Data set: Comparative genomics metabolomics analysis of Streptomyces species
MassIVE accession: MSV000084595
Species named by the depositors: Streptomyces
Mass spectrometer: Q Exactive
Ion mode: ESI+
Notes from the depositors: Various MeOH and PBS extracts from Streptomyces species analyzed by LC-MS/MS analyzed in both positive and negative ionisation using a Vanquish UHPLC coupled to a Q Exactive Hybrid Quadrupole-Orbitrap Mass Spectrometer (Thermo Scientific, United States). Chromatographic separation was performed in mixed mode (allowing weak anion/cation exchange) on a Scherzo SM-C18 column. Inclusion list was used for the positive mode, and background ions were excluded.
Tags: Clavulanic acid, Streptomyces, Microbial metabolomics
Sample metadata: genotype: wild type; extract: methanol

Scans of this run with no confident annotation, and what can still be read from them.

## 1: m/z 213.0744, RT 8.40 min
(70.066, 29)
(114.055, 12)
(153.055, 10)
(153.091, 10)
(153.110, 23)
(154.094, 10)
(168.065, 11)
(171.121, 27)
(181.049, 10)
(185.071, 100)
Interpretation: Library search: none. No formula scored well. Low-mass fragments fit 168.065 C8H10NO3+, 153.055 C8H9O3+.

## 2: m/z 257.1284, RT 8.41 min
(70.066, 21) C4H8N+
(84.045, 12) C4H6NO+
(86.097, 14) C5H12N+
(110.990, 50)
(112.076, 15) C6H10NO+
(114.055, 16) C5H8NO2+
(116.071, 25) C5H10NO2+
(140.071, 19) C7H10NO2+
(193.076, 27) C13H9N2+ (loss of C2H8O2)
(225.102, 100) C14H13N2O+ (loss of CH4O)
Interpretation: Ion formula probably C15H17N2O2+. Estimated probability 0.68.

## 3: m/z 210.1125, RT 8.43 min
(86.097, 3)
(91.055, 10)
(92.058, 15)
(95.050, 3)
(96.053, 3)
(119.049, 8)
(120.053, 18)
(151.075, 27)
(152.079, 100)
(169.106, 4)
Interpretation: Composition C11H16NO3+; not identified further. Some main peaks are unassigned, so the spectrum may be mixed.

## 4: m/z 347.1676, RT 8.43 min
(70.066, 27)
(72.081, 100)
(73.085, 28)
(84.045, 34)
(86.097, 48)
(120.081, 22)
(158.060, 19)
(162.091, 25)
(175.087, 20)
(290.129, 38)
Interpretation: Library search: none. No formula scored well. Low-mass fragments fit 162.091 C10H12NO+, 120.081 C8H10N+, 86.097 C5H12N+, 84.045 C4H6NO+.

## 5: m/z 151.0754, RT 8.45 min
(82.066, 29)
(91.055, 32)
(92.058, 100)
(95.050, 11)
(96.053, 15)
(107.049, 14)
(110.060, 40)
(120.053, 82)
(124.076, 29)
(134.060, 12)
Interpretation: Likely formula C9H10O2 ([M+H]+, ion C9H11O2+). Some main peaks are unassigned, so the spectrum may be mixed.

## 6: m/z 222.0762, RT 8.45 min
(107.049, 30) C7H7O+
(121.065, 51) C8H9O+
(136.076, 66) C8H10NO+ (loss of C3H2O3)
(150.091, 30) C9H12NO+ (loss of C2O3)
(162.055, 60) C9H8NO2+ (loss of C2H4O2)
(164.070, 38) C9H10NO2+ (loss of C2H2O2)
(178.086, 33) C10H12NO2+ (loss of CO2)
(182.081, 100)
(206.082, 32)
(206.117, 38)
Interpretation: Likely formula C11H11NO4 ([M+H]+, ion C11H12NO4+). Estimated probability 0.84.
Chance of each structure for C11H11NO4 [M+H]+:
benzyl N-[(3S)-2-oxooxetan-3-yl]carbamate, O=C(NC1COC1=O)OCc1ccccc1 11%
something else 89%

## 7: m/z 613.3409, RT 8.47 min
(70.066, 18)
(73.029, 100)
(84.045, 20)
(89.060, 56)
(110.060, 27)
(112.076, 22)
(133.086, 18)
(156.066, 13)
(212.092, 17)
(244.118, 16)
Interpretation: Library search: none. No formula scored well. Low-mass fragments fit 156.066 C7H10NO3+, 133.086 C6H13O3+, 112.076 C6H10NO+, 110.060 C6H8NO+, 89.060 C4H9O2+, 84.045 C4H6NO+.

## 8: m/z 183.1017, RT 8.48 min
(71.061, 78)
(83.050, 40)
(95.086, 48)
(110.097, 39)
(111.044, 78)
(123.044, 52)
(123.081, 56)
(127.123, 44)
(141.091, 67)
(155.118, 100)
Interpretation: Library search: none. No formula scored well. Neutral losses: C2H2O to 141.091, C2H4O2 to 123.081. Low-mass fragments fit 141.091 C8H13O2+, 123.081 C8H11O+, 123.044 C7H7O2+, 111.044 C6H7O2+, 110.097 C7H12N+, 95.086 C7H11+, 83.050 C5H7O+.

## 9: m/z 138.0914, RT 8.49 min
(70.066, 100) C4H8N+ (loss of C4H4O)
(84.081, 10) C5H10N+ (loss of C3H2O)
(86.006, 19)
(94.066, 24) C6H8N+ (loss of C2H4O)
(95.050, 11) C6H7O+ (loss of C2H5N)
(96.053, 12)
(98.061, 9) C5H8NO+ (loss of C3H4)
(112.040, 14)
(112.076, 82) C6H10NO+ (loss of C2H2)
(122.060, 14) C7H8NO+ (loss of CH4)
Interpretation: Likely formula C8H11NO ([M+H]+, ion C8H12NO+). Estimated probability 0.82.

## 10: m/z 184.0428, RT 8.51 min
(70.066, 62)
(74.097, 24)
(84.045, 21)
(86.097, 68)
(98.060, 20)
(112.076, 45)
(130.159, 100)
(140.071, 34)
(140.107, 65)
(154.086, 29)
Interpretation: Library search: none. No formula scored well. Low-mass fragments fit 112.076 C6H10NO+, 98.060 C5H8NO+, 84.045 C4H6NO+.

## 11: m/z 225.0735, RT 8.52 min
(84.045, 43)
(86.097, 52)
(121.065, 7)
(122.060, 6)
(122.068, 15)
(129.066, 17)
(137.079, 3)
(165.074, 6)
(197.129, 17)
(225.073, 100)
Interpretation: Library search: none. No formula scored well. Low-mass fragments fit 129.066 C5H9N2O2+, 122.060 C7H8NO+, 84.045 C4H6NO+.

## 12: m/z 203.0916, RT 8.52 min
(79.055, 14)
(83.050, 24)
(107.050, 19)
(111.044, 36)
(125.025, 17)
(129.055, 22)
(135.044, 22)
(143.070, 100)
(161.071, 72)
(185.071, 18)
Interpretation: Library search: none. No formula scored well. Neutral losses: C2H4O2 to 143.070. Low-mass fragments fit 161.071 C9H9N2O+, 143.070 C7H11O3+, 129.055 C6H9O3+, 111.044 C6H7O2+, 83.050 C5H7O+.

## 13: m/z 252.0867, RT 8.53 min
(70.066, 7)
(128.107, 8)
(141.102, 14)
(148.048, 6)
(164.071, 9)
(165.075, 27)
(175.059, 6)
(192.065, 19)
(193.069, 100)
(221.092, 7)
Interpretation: Composition C12H14NO5+; not identified further. A better scan would help confirm this. Some main peaks are unassigned, so the spectrum may be mixed.

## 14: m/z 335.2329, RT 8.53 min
(93.070, 8) C7H9+
(95.086, 8) C7H11+
(107.086, 22) C8H11+
(109.101, 39) C8H13+
(121.101, 15) C9H13+
(142.086, 58) C7H12NO2+
(149.132, 59) C11H17+
(159.117, 7) C12H15+
(167.143, 19) C11H19O+
(335.233, 100) C19H31N2O3+ (precursor)
Interpretation: Likely formula C19H30N2O3 ([M+H]+, ion C19H31N2O3+). Estimated probability 0.79.

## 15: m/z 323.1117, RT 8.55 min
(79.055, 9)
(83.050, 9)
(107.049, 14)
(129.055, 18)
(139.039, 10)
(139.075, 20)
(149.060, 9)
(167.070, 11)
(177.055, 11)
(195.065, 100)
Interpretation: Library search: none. Ranked ion formulas (unconfirmed): C16H19O7+ (score 0.85, explains 97%). Assuming C16H19O7+: peaks explained: 195.065 C10H11O4+, 177.055 C10H9O3+, 167.070 C9H11O3+, 149.060 C9H9O2+, 139.075 C8H11O2+, 139.039 C7H7O3+, 129.055 C6H9O3+, 107.049 C7H7O+, 83.050 C5H7O+, 79.055 C6H7+. Neutral losses: C6H10O4 to 177.055.

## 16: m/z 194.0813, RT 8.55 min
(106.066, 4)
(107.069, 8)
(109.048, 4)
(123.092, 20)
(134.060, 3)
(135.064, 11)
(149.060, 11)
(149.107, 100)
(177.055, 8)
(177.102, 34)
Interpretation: Ion formula probably C10H12NO3+. Some main peaks are unassigned, so the spectrum may be mixed.

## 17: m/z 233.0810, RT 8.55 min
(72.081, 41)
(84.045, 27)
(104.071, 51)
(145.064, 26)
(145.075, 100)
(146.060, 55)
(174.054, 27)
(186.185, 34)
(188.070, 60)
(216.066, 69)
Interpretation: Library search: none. No formula scored well. Low-mass fragments fit 104.071 C4H10NO2+, 84.045 C4H6NO+.

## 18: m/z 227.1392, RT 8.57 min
(70.066, 37) C4H8N+
(72.081, 50) C4H10N+
(85.065, 23) C5H9O+
(86.097, 74) C5H12N+
(111.985, 19)
(125.071, 29) C6H9N2O+
(129.996, 62)
(181.043, 100)
(181.134, 77) C10H17N2O+ (loss of CH2O2)
(227.139, 61) C11H19N2O3+ (precursor)
Interpretation: Ion formula probably C11H19N2O3+. Estimated probability 0.60.

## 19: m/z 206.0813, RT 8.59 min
(70.066, 15) C4H8N+
(91.055, 26) C7H7+
(101.060, 17) C5H9O2+
(119.049, 20) C8H7O+ (loss of C3H5NO2)
(136.076, 100) C8H10NO+ (loss of C3H2O2)
(138.128, 29)
(148.076, 27) C9H10NO+ (loss of C2H2O2)
(162.091, 90) C10H12NO+ (loss of CO2)
(190.049, 18) C10H8NO3+ (loss of CH4)
(190.086, 75)
Interpretation: Likely formula C11H11NO3 ([M+H]+, ion C11H12NO3+). Estimated probability 0.87.

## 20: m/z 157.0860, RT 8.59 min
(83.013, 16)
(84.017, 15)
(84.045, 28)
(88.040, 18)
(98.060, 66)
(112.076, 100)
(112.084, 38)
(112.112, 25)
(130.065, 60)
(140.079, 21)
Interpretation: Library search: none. No formula scored well. Low-mass fragments fit 112.076 C6H10NO+, 98.060 C5H8NO+, 88.040 C3H6NO2+, 84.045 C4H6NO+, 83.013 C4H3O2+.

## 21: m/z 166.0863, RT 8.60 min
(79.055, 20) C6H7+ (loss of C3H5NO2)
(81.070, 84) C6H9+ (loss of C3H3NO2)
(93.070, 25) C7H9+ (loss of C2H3NO2)
(95.086, 23) C7H11+ (loss of C2HNO2)
(107.086, 47) C8H11+ (loss of CHNO2)
(109.065, 11) C7H9O+ (loss of C2H3NO)
(109.101, 22)
(121.101, 40)
(123.117, 100)
(140.049, 18)
Interpretation: Composition C9H12NO2+; not identified further. May be an in-source fragment. Estimated probability 0.95.

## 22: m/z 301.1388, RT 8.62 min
(70.066, 40) C4H8N+
(86.097, 38) C5H12N+
(98.060, 40) C5H8NO+
(156.102, 30) C8H14NO2+
(169.061, 100) C7H9N2O3+
(175.039, 48) C10H7O3+
(237.123, 73) C12H17N2O3+ (loss of CH2O2 + H2O)
(255.133, 96) C12H19N2O4+ (loss of CH2O2)
(283.128, 77)
(301.139, 86) C13H21N2O6+ (precursor)
Interpretation: Likely formula C13H20N2O6 ([M+H]+, ion C13H21N2O6+). Class: Carboxylic acids and derivatives. A better scan would help confirm this. Estimated probability 0.85.
Chance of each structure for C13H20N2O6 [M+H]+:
CCC(C)C(NC(=O)C(=O)O)C(=O)N1CCCC1C(=O)O (in silico) 6%
CC(C)CC(NC(=O)C(=O)O)C(=O)N1CCCC1C(=O)O (in silico) 4%
something else 90%

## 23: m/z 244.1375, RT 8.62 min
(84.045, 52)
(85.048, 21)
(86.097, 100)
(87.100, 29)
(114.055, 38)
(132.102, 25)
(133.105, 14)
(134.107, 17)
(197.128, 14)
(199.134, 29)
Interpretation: Likely formula C11H18N2O4 ([M+H]+, ion C11H19N2O4+). The selected precursor is its M+1 isotope peak. Estimated probability 0.77.

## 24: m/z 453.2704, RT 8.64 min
(70.066, 17) C4H8N+
(84.045, 12) C4H6NO+
(86.097, 47) C5H12N+
(127.075, 12) C7H11O2+
(132.102, 14) C6H14NO2+
(193.049, 12) C10H9O4+
(195.065, 12) C10H11O4+
(197.128, 18) C10H17N2O2+
(211.144, 100) C11H19N2O2+
(243.134, 19) C11H19N2O4+
Interpretation: Likely formula C22H36N4O6 ([M+H]+, ion C22H37N4O6+). Estimated probability 0.85.

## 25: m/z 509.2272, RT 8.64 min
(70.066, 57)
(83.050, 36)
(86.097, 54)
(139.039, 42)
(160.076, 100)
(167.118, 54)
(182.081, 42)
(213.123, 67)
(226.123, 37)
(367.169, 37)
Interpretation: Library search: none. No formula scored well. Low-mass fragments fit 167.118 C9H15N2O+, 160.076 C10H10NO+, 139.039 C7H7O3+, 86.097 C5H12N+.

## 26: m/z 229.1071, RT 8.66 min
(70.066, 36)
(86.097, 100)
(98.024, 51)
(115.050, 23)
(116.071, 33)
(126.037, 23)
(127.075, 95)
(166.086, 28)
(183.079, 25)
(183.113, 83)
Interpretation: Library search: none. No formula scored well. Low-mass fragments fit 127.075 C7H11O2+, 86.097 C5H12N+.

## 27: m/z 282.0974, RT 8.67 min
(94.066, 15) C6H8N+
(121.065, 100) C8H9O+
(130.065, 19) C9H8N+
(137.060, 18) C8H9O2+
(137.071, 19)
(165.066, 14)
(204.065, 19) C11H10NO3+ (loss of C2H6O3)
(232.097, 15)
(264.087, 17) C13H14NO5+ (loss of H2O)
(264.232, 31)
Interpretation: Likely formula C13H15NO6 ([M+H]+, ion C13H16NO6+). Estimated probability 0.83.

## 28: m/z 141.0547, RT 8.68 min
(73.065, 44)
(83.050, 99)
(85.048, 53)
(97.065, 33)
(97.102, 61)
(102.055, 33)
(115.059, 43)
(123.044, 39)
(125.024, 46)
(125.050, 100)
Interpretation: Composition C7H9O3+; not identified further. Some main peaks are unassigned, so the spectrum may be mixed.

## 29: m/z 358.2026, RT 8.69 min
(70.066, 27) C4H8N+
(84.045, 17) C4H6NO+
(86.097, 100) C5H12N+
(102.055, 14) C4H8NO2+
(116.071, 73) C5H10NO2+
(141.102, 25)
(145.101, 14) C11H13+
(201.164, 16) C15H21+
(211.108, 24)
(211.983, 15)
Interpretation: Ion formula probably C21H28NO4+. A better scan would help confirm this. Estimated probability 0.68.

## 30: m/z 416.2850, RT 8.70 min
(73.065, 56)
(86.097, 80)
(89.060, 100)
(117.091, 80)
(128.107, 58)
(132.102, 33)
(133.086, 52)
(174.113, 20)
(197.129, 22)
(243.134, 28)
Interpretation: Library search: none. No formula scored well. Low-mass fragments fit 174.113 C8H16NO3+, 133.086 C6H13O3+, 132.102 C6H14NO2+, 128.107 C7H14NO+, 117.091 C6H13O2+, 89.060 C4H9O2+, 86.097 C5H12N+.
